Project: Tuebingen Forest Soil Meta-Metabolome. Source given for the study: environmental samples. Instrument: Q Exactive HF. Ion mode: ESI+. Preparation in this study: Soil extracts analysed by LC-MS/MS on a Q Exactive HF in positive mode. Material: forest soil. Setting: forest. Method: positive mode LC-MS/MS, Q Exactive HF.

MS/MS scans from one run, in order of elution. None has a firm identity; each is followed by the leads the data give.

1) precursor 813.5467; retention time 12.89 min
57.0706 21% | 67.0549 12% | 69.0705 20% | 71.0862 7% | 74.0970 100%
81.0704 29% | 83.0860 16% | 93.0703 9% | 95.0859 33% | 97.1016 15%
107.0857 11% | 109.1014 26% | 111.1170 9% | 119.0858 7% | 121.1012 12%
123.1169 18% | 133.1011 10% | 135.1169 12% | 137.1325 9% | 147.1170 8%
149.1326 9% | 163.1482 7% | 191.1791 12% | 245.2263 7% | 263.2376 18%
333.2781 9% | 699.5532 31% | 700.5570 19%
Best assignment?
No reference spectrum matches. No formula scored well. By mass alone: 163.1482 C12H19+, 137.1325 C10H17+, 119.0858 C9H11+, 111.1170 C8H15+, 109.1014 C8H13+, 107.0857 C8H11+, 97.1016 C7H13+, 95.0859 C7H11+, 93.0703 C7H9+, 83.0860 C6H11+, 81.0704 C6H9+.

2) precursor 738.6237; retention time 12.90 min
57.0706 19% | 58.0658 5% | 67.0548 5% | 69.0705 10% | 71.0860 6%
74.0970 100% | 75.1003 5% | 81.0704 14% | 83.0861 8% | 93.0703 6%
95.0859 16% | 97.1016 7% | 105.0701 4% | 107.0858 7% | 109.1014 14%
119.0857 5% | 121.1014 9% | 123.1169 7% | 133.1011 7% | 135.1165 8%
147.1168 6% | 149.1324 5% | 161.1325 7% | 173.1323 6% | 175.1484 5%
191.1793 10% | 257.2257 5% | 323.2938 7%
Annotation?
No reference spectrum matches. No formula scored well. By mass alone: 119.0857 C9H11+, 109.1014 C8H13+, 107.0858 C8H11+, 97.1016 C7H13+, 95.0859 C7H11+, 93.0703 C7H9+, 83.0861 C6H11+, 81.0704 C6H9+, 71.0860 C5H11+.

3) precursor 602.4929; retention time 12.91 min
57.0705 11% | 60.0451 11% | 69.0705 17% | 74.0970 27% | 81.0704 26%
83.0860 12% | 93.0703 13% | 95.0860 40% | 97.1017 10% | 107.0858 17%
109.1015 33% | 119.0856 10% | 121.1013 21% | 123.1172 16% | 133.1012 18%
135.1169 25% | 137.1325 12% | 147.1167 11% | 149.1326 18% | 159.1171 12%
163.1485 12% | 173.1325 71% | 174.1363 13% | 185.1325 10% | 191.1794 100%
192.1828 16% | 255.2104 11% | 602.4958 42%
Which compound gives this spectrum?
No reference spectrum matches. Ranked ion formulas (unconfirmed): C41H64NO2+ (score 0.71, explains 77%). If C41H64NO2+: assigned ions: 255.2104 C19H27+, 191.1794 C14H23+, 163.1485 C12H19+, 137.1325 C10H17+, 119.0856 C9H11+, 109.1015 C8H13+, 107.0858 C8H11+, 97.1017 C7H13+, 95.0860 C7H11+, 93.0703 C7H9+, 83.0860 C6H11+, 81.0704 C6H9+, 69.0705 C5H9+, 57.0705 C4H9+.

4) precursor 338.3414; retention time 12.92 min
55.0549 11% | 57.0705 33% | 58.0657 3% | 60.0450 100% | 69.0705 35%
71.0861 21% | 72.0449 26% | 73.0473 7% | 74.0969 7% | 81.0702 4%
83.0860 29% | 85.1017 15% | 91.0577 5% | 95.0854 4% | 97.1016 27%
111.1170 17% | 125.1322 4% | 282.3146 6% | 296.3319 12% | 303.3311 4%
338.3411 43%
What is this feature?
C22H44NO+; most likely C22H43NO as [M+H]+. No structure assigned. (p = 0.90).
Annotated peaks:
338.3411 = C22H44NO+ precursor
296.3319 = C20H42N+ (loss of C2H2O)
125.1322 = C9H17+
111.1170 = C8H15+
97.1016 = C7H13+
95.0854 = C7H11+
85.1017 = C6H13+
83.0860 = C6H11+
81.0702 = C6H9+
74.0969 = C4H12N+
72.0449 = C3H6NO+
71.0861 = C5H11+
69.0705 = C5H9+
60.0450 = C2H6NO+
57.0705 = C4H9+
55.0549 = C4H7+
Candidates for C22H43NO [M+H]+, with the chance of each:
0.28 N-[(E,7R,11R)-3,7,11,15-tetramethylhexadec-2-enyl]acetamide, CC(=O)NCC=C(C)CCCC(C)CCCC(C)CCCC(C)C
0.08 CCCCCCCCC=CCCCCCCCCCCNC(C)=O (in silico)
0.64 not listed

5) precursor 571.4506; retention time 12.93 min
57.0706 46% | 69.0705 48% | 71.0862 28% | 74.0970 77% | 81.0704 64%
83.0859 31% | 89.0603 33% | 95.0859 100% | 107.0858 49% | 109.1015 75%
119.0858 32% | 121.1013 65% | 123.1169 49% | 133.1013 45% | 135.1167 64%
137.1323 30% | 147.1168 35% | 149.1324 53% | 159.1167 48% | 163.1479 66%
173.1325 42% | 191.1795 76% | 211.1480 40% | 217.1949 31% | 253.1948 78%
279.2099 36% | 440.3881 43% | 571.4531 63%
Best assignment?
C40H59O2+; most likely C40H58O2 as [M+H]+. No structure assigned. (p = 0.78).
Annotated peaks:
571.4531 = C40H59O2+ precursor
253.1948 = C19H25+
217.1949 = C16H25+
211.1480 = C16H19+
191.1795 = C14H23+
163.1479 = C12H19+
137.1323 = C10H17+
119.0858 = C9H11+
109.1015 = C8H13+
107.0858 = C8H11+
95.0859 = C7H11+
83.0859 = C6H11+
81.0704 = C6H9+
71.0862 = C5H11+
69.0705 = C5H9+
57.0706 = C4H9+

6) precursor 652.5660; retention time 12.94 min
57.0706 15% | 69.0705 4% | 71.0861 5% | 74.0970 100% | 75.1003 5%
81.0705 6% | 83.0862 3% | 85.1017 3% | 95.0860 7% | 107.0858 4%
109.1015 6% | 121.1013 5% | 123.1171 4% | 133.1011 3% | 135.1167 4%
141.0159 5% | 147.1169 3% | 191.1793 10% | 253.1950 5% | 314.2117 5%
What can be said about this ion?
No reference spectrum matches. No formula scored well. By mass alone: 109.1015 C8H13+, 95.0860 C7H11+.

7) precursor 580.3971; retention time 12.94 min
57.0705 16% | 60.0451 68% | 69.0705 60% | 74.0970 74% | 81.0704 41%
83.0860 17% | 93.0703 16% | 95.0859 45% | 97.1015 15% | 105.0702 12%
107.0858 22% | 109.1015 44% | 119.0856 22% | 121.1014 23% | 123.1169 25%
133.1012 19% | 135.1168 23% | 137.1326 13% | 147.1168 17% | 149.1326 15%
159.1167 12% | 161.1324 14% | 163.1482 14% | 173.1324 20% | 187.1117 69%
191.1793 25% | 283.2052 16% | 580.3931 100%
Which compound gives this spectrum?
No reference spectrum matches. No formula scored well. By mass alone: 163.1482 C12H19+, 137.1326 C10H17+, 119.0856 C9H11+, 109.1015 C8H13+, 107.0858 C8H11+, 105.0702 C8H9+, 97.1015 C7H13+, 95.0859 C7H11+, 93.0703 C7H9+, 83.0860 C6H11+, 81.0704 C6H9+.

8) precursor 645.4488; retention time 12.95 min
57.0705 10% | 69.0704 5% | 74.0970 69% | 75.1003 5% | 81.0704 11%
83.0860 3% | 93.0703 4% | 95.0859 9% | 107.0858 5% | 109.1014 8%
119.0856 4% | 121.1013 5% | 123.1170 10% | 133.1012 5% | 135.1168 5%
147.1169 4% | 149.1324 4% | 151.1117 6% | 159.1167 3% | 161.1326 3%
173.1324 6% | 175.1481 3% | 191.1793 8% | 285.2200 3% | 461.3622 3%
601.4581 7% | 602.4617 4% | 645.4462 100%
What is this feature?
Composition C40H62NaO5+; not identified further. This ion alone may not settle the call.

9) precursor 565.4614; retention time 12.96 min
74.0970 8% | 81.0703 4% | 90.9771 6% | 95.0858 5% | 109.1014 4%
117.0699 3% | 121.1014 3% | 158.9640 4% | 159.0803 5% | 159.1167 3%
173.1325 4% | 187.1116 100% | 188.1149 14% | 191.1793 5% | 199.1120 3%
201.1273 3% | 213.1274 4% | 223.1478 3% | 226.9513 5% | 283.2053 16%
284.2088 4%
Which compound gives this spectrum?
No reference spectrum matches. Ranked ion formulas (unconfirmed): C38H61O3+ (score 0.70, explains 71%). If C38H61O3+: main product ions: 283.2053 C20H27O+, 213.1274 C15H17O+, 191.1793 C14H23+, 187.1116 C13H15O+, 159.0803 C11H11O+, 95.0858 C7H11+.

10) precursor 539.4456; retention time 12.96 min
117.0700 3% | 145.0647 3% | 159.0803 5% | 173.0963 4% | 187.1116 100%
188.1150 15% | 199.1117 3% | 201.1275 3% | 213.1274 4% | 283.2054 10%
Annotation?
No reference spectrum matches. Ranked ion formulas (unconfirmed): C36H59O3+ (score 0.80, explains 85%). If right, neutral C36H58O3, [M+H]+. If C36H59O3+: fragment formulas: 283.2054 C20H27O+, 187.1116 C13H15O+, 159.0803 C11H11O+.

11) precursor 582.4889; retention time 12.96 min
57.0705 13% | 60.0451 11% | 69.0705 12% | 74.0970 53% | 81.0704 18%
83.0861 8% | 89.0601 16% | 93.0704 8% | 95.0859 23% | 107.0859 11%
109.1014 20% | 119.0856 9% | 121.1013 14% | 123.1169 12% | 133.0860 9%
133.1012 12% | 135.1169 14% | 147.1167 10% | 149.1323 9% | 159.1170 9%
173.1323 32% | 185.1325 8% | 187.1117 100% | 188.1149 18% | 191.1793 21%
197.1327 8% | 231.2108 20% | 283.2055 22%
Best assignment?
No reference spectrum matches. No formula scored well. By mass alone: 119.0856 C9H11+, 109.1014 C8H13+, 107.0859 C8H11+, 95.0859 C7H11+, 93.0704 C7H9+, 89.0601 C4H9O2+, 83.0861 C6H11+, 81.0704 C6H9+. Possible markers: 89.0601 (polyethylene glycol unit).

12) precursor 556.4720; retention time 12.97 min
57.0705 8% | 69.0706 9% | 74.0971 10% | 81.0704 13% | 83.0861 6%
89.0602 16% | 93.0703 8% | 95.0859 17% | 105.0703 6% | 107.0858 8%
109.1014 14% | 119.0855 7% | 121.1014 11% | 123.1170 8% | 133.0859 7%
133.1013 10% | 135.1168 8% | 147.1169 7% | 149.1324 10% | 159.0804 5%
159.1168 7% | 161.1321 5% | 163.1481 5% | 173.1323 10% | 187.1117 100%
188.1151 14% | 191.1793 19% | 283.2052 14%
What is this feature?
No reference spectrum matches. Ranked ion formulas (unconfirmed): C36H62NO3+ (score 0.87, explains 83%). If right, neutral C36H61NO3, [M+H]+. If C36H62NO3+: main product ions: 283.2052 C20H27O+, 191.1793 C14H23+, 187.1117 C13H15O+, 163.1481 C12H19+, 159.0804 C11H11O+, 119.0855 C9H11+, 109.1014 C8H13+, 107.0858 C8H11+, 105.0703 C8H9+, 95.0859 C7H11+, 93.0703 C7H9+, 83.0861 C6H11+, 81.0704 C6H9+, 74.0971 C4H12N+, 69.0706 C5H9+, 57.0705 C4H9+.

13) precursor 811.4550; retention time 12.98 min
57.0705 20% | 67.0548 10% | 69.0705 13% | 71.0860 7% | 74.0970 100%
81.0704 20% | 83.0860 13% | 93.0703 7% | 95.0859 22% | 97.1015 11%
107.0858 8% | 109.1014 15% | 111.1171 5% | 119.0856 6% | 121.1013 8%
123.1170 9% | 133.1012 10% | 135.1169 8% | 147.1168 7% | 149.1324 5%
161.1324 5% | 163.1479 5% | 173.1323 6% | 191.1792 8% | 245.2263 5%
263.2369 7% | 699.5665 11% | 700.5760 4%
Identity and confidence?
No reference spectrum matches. No formula scored well. By mass alone: 119.0856 C9H11+, 109.1014 C8H13+, 107.0858 C8H11+, 97.1015 C7H13+, 95.0859 C7H11+, 93.0703 C7H9+, 83.0860 C6H11+, 81.0704 C6H9+, 74.0970 C4H12N+, 71.0860 C5H11+.

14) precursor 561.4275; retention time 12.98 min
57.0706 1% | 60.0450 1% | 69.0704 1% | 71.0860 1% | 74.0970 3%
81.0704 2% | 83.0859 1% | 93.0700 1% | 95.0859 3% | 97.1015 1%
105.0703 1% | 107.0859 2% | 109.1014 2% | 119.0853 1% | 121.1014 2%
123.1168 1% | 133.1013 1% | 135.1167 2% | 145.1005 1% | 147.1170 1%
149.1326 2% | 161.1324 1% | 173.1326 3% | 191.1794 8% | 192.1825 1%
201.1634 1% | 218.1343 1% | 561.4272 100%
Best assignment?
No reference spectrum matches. No formula scored well. By mass alone: 119.0853 C9H11+, 109.1014 C8H13+, 107.0859 C8H11+, 105.0703 C8H9+, 97.1015 C7H13+, 95.0859 C7H11+, 93.0700 C7H9+, 83.0859 C6H11+, 81.0704 C6H9+, 71.0860 C5H11+, 69.0704 C5H9+.

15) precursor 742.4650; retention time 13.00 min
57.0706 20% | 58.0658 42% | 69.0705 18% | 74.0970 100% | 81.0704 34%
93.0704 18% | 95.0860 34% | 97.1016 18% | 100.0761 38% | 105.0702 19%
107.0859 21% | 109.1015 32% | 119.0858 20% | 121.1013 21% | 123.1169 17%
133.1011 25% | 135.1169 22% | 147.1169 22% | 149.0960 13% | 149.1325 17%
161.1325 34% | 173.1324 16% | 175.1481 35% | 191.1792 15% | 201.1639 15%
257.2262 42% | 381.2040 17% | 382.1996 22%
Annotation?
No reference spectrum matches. No formula scored well. By mass alone: 149.0960 C10H13O+, 119.0858 C9H11+, 109.1015 C8H13+, 107.0859 C8H11+, 105.0702 C8H9+, 100.0761 C5H10NO+, 97.1016 C7H13+, 95.0860 C7H11+, 93.0704 C7H9+, 81.0704 C6H9+.

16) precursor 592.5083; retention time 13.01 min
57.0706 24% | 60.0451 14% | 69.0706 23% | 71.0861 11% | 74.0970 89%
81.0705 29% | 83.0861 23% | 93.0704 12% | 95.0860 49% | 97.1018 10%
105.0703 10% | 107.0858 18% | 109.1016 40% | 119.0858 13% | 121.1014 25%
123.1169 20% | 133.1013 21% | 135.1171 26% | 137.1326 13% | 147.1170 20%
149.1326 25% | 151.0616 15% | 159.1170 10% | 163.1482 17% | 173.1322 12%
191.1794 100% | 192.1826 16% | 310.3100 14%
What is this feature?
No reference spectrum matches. No formula scored well. By mass alone: 163.1482 C12H19+, 151.0616 C6H7N4O+, 137.1326 C10H17+, 119.0858 C9H11+, 109.1016 C8H13+, 107.0858 C8H11+, 105.0703 C8H9+, 95.0860 C7H11+, 93.0704 C7H9+.

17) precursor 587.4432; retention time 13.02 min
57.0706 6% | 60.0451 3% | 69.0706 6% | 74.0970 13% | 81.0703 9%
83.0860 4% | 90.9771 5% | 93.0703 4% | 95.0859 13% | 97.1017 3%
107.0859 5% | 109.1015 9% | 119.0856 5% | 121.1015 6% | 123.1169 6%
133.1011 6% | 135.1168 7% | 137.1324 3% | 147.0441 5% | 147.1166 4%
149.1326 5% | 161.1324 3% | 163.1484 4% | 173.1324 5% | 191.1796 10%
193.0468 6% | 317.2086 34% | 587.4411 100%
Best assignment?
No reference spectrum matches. No formula scored well. By mass alone: 163.1484 C12H19+, 137.1324 C10H17+, 119.0856 C9H11+, 109.1015 C8H13+, 107.0859 C8H11+, 97.1017 C7H13+, 95.0859 C7H11+, 93.0703 C7H9+, 83.0860 C6H11+, 81.0703 C6H9+.

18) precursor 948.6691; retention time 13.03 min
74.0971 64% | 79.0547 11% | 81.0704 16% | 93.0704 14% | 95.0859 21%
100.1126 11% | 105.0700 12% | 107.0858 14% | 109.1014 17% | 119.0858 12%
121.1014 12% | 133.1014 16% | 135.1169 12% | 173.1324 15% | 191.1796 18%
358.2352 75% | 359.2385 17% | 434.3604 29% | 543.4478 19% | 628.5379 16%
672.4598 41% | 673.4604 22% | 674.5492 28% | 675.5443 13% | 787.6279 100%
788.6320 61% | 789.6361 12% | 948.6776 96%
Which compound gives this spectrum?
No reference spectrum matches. No formula scored well. By mass alone: 119.0858 C9H11+, 109.1014 C8H13+, 107.0858 C8H11+, 105.0700 C8H9+, 100.1126 C6H14N+, 95.0859 C7H11+, 93.0704 C7H9+, 81.0704 C6H9+, 79.0547 C6H7+.

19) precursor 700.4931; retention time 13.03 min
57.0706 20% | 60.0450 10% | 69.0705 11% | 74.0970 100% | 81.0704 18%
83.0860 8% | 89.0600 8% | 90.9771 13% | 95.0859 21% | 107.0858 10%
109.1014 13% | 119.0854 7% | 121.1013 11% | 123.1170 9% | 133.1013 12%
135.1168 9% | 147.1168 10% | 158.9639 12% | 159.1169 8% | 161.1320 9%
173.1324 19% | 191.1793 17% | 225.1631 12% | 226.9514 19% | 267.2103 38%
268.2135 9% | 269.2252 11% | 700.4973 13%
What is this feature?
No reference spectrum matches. No formula scored well. By mass alone: 119.0854 C9H11+, 109.1014 C8H13+, 107.0858 C8H11+, 95.0859 C7H11+, 89.0600 C4H9O2+, 83.0860 C6H11+, 81.0704 C6H9+, 74.0970 C4H12N+.
